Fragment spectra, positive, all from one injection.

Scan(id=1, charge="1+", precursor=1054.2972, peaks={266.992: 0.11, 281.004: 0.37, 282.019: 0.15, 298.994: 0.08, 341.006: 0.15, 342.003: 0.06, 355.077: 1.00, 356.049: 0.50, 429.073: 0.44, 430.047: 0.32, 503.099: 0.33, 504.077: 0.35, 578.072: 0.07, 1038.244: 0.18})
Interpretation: Likely siloxane background ion. This scan alone may not settle the call. Retention time: 25.1 min.

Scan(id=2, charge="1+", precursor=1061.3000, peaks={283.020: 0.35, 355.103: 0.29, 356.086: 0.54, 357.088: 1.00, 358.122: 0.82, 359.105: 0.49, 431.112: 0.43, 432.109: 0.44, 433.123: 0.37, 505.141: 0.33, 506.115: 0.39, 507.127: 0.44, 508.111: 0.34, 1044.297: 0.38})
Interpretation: Likely siloxane background ion. This scan alone may not settle the call. Retention time: 25.2 min.

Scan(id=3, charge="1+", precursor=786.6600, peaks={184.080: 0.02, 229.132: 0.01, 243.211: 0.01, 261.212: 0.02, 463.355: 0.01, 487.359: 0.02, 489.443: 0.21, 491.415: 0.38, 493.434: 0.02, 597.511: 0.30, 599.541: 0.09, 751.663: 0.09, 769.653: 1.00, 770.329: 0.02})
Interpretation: The ion is C49H88NO6+. This scan alone may not settle the call. Retention time: 25.2 min.

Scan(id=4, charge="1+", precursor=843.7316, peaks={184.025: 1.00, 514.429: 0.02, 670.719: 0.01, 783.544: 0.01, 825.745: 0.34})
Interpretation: The ion is C49H100N2O6P+. This scan alone may not settle the call. Retention time: 25.2 min.

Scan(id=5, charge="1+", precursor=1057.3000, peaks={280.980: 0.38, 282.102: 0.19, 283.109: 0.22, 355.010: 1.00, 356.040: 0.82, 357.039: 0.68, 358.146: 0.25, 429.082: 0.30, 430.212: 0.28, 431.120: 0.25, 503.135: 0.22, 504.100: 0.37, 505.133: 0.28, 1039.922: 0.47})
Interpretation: Likely siloxane background ion. This scan alone may not settle the call. Retention time: 25.3 min.

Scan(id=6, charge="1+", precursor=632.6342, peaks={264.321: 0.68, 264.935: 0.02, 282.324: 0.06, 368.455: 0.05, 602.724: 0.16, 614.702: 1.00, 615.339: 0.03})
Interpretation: Ion formula probably C42H82NO2+. This scan alone may not settle the call. Some main peaks are unassigned, so the spectrum may be mixed. Retention time: 25.4 min.

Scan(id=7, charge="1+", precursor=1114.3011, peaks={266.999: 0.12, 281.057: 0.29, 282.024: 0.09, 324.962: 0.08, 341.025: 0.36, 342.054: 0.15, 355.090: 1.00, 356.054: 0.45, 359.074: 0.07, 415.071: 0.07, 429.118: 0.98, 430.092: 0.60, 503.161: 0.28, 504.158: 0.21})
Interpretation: Likely siloxane background ion. This scan alone may not settle the call. Retention time: 25.4 min.

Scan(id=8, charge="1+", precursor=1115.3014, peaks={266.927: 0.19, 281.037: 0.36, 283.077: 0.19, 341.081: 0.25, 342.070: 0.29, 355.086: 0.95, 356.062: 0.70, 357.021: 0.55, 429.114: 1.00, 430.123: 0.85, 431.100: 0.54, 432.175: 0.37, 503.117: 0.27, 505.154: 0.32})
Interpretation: Likely siloxane background ion. This scan alone may not settle the call. Retention time: 25.4 min.

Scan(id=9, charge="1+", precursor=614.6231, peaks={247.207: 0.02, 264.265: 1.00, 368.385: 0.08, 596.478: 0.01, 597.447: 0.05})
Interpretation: Ion formula probably C42H80NO+. This ion alone may not settle the call. Some main peaks are unassigned, so the spectrum may be mixed. Retention time: 25.4 min.

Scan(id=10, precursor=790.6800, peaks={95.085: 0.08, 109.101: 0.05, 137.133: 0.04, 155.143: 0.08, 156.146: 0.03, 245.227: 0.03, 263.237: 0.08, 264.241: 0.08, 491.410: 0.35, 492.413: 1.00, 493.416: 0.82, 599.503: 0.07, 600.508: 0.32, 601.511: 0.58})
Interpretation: Low-mass fragments fit 155.143 C10H19O+, 95.085 C7H11+. Retention time: 25.6 min.

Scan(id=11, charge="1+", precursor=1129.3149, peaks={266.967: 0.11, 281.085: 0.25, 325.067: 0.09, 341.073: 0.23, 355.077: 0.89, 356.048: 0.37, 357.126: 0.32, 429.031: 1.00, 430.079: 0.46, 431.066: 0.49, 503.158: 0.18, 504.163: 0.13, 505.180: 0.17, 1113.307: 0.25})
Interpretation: Likely siloxane background ion. This scan alone may not settle the call. Retention time: 25.6 min.

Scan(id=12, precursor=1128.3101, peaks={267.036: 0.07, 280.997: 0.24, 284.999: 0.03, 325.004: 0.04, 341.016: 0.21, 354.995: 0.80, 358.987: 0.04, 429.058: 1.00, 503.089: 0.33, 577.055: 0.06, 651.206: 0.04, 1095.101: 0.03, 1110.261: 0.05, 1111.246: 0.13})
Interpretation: Likely siloxane background ion. This scan alone may not settle the call. Retention time: 25.6 min.

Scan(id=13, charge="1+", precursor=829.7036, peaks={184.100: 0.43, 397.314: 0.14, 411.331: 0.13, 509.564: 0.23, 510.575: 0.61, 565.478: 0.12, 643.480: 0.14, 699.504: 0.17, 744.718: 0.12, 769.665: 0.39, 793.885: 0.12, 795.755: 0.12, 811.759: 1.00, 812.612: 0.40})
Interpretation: Ion formula probably C51H93N2O6+. This ion alone may not settle the call. Retention time: 25.7 min.

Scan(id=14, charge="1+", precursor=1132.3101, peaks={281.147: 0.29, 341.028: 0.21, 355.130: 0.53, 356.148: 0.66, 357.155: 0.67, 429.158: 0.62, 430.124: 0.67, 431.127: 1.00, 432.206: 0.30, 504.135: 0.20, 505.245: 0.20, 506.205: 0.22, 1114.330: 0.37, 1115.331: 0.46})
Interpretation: Likely siloxane background ion. This scan alone may not settle the call. Retention time: 25.7 min.

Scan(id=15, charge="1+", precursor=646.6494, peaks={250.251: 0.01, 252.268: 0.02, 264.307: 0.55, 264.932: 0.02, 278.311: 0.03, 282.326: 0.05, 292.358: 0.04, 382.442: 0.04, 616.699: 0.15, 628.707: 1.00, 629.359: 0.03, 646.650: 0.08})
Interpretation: The ion is C43H84NO2+. This scan alone may not settle the call. Some main peaks are unassigned, so the spectrum may be mixed. Retention time: 25.8 min.

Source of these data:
Source: Homo sapiens
Acquired on: LTQ Velos ETD
Study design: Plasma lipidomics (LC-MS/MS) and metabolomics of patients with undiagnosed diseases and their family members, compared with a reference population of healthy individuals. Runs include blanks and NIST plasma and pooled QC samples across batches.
Material: blood plasma
Method: LC-MS/MS lipidomics, positive mode
Clinical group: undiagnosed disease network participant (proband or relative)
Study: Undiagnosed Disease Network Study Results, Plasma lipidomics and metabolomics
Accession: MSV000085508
